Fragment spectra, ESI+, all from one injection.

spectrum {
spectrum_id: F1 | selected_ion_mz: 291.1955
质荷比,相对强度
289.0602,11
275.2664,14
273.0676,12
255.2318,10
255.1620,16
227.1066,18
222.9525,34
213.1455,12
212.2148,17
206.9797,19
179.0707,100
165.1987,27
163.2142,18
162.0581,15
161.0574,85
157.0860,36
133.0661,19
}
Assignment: Tentatively Octinoxate, CCCCC(CC)COC(=O)C=Cc1ccc(OC)cc1 or a related isomer (C18H26O3, [M+H]+). Some main peaks are unassigned, so the spectrum may be mixed. Observed at 1.0 min.

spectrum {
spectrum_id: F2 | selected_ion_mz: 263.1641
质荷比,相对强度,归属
238.9654,7,
222.9614,7,
203.0629,6,
189.0417,8,
151.0237,7,
141.0245,6,
140.9938,7,
140.0441,9,
139.0396,100,C7H7O3+
131.0215,7,
125.1320,13,C9H17+
125.0763,4,
121.0273,28,C7H5O2+
113.1490,10,
}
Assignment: Ion C16H23O3+, likely [M+H]+ of C16H22O3; structure open. This scan alone may not settle the call. (p = 0.78). Observed at 0.8 min.
Ranked candidates for C16H22O3 [M+H]+: [(E)-non-5-enyl] 4-hydroxybenzoate, CCCC=CCCCCOC(=O)c1ccc(O)cc1 (0.27) | [(E)-non-7-enyl] 4-hydroxybenzoate, CC=CCCCCCCOC(=O)c1ccc(O)cc1 (0.16) | Homosalate, CC1CC(OC(=O)c2ccccc2O)CC(C)(C)C1 (0.03) | none of these (0.54)

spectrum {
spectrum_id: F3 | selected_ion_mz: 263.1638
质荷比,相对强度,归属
263.1657,9,C16H23O3+ (precursor)
257.9193,8,
244.9021,7,
241.0535,10,
207.1713,11,
201.9454,13,
198.9564,11,
191.0835,5,
173.1177,14,C9H17O3+ loss of C7H6
157.0560,8,
141.0461,9,
140.0450,14,
139.0403,100,C7H7O3+
125.1336,22,C9H17+
122.0379,16,
121.0279,32,C7H5O2+
93.0345,10,C6H5O+
83.0858,12,C6H11+
}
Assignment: Ion C16H23O3+, likely [M+H]+ of C16H22O3; structure open. (p = 0.83). Observed at 0.9 min.
Ranked candidates for C16H22O3 [M+H]+: [(E)-non-5-enyl] 4-hydroxybenzoate, CCCC=CCCCCOC(=O)c1ccc(O)cc1 (0.38) | [(E)-non-7-enyl] 4-hydroxybenzoate, CC=CCCCCCCOC(=O)c1ccc(O)cc1 (0.22) | Homosalate, CC1CC(OC(=O)c2ccccc2O)CC(C)(C)C1 (0.04) | none of these (0.36)

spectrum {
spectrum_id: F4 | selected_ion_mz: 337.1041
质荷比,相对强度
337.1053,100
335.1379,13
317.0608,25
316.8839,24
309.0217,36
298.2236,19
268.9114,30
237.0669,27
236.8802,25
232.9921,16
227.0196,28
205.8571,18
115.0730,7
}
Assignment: Best ion formula, uncertain: C18H18NaO5+. Another ion of the same compound would help confirm this. Some main peaks are unassigned, so the spectrum may be mixed. Observed at 1.0 min.

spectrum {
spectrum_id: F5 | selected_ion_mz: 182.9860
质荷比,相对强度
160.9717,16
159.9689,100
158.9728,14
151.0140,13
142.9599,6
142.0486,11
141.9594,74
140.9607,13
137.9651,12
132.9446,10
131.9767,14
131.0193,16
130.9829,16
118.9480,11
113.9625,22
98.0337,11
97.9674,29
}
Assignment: Reads as inorganic or metal-containing ion. (p = 0.80). Observed at 0.8 min.

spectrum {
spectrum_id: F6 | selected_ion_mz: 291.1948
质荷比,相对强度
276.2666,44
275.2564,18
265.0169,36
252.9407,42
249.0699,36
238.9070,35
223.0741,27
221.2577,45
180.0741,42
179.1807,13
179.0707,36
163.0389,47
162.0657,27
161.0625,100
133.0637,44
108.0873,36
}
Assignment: Ion formula C18H27O3+; adduct and structure open. Some main peaks are unassigned, so the spectrum may be mixed. Observed at 1.0 min.

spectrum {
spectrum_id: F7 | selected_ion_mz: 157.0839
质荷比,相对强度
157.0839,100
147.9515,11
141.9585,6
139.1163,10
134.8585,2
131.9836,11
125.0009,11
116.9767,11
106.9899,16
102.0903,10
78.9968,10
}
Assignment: Best ion formula, uncertain: C6H14NaO3+. Another ion of the same compound would help confirm this. Observed at 1.0 min.

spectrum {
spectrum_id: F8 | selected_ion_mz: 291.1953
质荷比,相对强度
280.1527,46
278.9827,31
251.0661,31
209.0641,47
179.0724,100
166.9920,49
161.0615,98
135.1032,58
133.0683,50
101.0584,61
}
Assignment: Ion formula C18H27O3+; adduct and structure open. Some main peaks are unassigned, so the spectrum may be mixed. Observed at 1.0 min.

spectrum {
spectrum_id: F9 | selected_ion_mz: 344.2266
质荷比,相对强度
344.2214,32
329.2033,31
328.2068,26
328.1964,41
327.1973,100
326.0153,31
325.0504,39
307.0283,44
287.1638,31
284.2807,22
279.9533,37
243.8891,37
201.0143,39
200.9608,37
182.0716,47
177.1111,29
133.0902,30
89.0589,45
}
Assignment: Best ion formula, uncertain: C14H34NO8+. The call may need more than this one scan. Some main peaks are unassigned, so the spectrum may be mixed. Observed at 1.0 min.

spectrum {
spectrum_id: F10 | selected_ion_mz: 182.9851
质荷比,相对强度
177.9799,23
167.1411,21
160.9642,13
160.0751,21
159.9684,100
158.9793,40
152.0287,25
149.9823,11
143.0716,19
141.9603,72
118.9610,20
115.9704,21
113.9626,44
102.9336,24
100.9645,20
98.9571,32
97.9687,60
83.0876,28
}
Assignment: Reads as inorganic or metal-containing ion. This scan alone may not settle the call. (p = 0.78). Observed at 0.9 min.

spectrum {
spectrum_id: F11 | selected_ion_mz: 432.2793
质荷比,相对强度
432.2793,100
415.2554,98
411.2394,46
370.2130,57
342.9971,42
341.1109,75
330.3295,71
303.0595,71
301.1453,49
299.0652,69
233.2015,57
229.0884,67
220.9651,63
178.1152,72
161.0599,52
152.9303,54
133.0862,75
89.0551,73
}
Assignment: Best ion formula, uncertain: C18H42NO10+. The call may need more than this one scan. Some main peaks are unassigned, so the spectrum may be mixed. Observed at 0.9 min.

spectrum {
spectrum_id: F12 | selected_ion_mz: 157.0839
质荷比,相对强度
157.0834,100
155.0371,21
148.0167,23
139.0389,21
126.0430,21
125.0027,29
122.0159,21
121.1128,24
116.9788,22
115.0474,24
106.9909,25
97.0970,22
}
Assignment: Best ion formula, uncertain: C6H14NaO3+. Another ion of the same compound would help confirm this. Some main peaks are unassigned, so the spectrum may be mixed. Observed at 0.9 min.

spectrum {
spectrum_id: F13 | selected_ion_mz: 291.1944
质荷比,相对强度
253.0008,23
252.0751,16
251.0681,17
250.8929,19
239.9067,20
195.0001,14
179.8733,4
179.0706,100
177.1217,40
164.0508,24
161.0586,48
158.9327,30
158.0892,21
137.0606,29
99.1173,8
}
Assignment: Tentatively Octinoxate, CCCCC(CC)COC(=O)C=Cc1ccc(OC)cc1 or a related isomer (C18H26O3, [M+H]+). Some main peaks are unassigned, so the spectrum may be mixed. Observed at 1.0 min.

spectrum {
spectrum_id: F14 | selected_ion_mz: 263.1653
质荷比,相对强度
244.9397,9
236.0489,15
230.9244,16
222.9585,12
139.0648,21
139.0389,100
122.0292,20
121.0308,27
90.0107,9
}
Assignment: Best ion formula, uncertain: C16H23O3+. This scan alone may not settle the call. Observed at 0.8 min.

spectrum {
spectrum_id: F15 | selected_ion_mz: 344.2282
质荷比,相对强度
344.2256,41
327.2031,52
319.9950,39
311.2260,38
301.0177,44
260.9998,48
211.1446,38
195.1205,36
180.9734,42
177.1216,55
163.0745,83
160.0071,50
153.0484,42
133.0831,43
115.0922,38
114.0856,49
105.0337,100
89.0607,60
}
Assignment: Best ion formula, uncertain: C14H34NO8+. The call may need more than this one scan. Some main peaks are unassigned, so the spectrum may be mixed. Observed at 1.1 min.

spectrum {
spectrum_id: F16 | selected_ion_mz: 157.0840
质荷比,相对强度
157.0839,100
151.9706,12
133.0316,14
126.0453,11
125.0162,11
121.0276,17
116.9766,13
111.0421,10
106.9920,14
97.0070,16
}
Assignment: Best ion formula, uncertain: C6H14NaO3+. Another ion of the same compound would help confirm this. Observed at 1.0 min.

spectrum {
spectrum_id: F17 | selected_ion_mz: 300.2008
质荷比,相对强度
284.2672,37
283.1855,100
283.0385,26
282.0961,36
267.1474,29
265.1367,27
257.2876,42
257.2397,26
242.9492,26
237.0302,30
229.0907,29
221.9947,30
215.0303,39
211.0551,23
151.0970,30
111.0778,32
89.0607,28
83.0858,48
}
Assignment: Fragments with one fitting formula: 89.0607 C4H9O2+, 83.0858 C6H11+. Commonly read as 89.0607 (polyethylene glycol unit), though other structures fit. Observed at 1.1 min.

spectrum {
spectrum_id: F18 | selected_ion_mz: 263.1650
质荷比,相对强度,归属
263.1657,8,C16H23O3+ (precursor)
261.1411,9,
255.0857,8,
244.9550,7,
237.0669,6,
226.0353,5,
219.0514,6,
191.0587,9,
180.0146,11,
141.1307,9,
141.0716,4,
140.0487,9,
139.0389,100,C7H7O3+
137.0233,7,C7H5O3+
126.1346,11,
125.1329,21,C9H17+
122.0291,7,
121.0295,13,C7H5O2+
}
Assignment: Best ion formula, uncertain: C16H23O3+. (p = 0.69). Observed at 0.8 min.

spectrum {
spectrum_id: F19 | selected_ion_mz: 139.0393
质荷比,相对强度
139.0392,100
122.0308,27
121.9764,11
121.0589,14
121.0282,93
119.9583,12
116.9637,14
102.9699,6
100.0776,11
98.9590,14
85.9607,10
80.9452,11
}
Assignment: Ion C7H7O3+, likely [M+H]+ of C7H6O3; structure open. Observed at 0.8 min.

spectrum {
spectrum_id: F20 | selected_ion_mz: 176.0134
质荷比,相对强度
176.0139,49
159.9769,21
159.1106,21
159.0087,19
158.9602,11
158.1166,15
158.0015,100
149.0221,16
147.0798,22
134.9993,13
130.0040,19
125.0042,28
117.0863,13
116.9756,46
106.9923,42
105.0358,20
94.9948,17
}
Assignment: Neutral losses: H2O to 158.0015. Formula candidates: C4H6N3O3S+ (47% of fragment height). Observed at 1.1 min.

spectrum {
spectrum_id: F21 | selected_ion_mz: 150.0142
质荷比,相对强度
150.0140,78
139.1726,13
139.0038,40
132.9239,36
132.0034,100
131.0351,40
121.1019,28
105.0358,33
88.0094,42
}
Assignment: Neutral losses: H2O to 132.0034. Observed at 1.1 min.

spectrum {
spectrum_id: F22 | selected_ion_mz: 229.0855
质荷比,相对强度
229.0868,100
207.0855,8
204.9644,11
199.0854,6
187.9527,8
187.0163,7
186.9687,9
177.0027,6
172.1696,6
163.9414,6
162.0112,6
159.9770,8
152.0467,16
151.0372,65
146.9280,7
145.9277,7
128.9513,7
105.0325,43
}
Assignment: Ion formula C14H13O3+; adduct and structure open. Observed at 0.8 min.

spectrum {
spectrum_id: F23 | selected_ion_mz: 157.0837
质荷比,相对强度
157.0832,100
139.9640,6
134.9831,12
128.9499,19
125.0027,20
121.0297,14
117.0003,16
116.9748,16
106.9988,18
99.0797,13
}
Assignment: Best ion formula, uncertain: C6H14NaO3+. Another ion of the same compound would help confirm this. Observed at 1.0 min.

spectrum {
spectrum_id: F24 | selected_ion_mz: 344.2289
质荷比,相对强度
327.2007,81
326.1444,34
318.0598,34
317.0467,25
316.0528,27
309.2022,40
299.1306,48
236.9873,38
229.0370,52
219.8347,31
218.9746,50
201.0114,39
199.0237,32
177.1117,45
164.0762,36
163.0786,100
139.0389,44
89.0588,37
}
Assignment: Neutral losses: NH3 to 327.2007. Fragments with one fitting formula: 89.0588 C4H9O2+. Commonly read as 89.0588 (polyethylene glycol unit), though other structures fit. Observed at 0.8 min.

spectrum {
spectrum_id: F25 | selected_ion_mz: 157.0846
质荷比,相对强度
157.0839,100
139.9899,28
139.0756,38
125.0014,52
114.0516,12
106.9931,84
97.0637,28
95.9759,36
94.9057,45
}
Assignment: Best ion formula, uncertain: C6H14NaO3+. Another ion of the same compound would help confirm this. Some main peaks are unassigned, so the spectrum may be mixed. Observed at 0.9 min.

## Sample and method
Species named by the depositors: Homo sapiens
Instrument: maXis
Preparation in this study: Products extracted in 50:50 ethanol/water, dried, resuspended with internal standards (fluconazole, amitriptyline); UPLC C18 column, maXis Q-TOF, positive ESI, data-dependent MS/MS, m/z 80-2000.
Study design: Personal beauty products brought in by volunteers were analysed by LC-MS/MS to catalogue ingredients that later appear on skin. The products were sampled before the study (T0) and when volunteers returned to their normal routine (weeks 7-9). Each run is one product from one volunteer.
Material: personal beauty product
Method: UPLC-Q-TOF maXis positive mode
Title: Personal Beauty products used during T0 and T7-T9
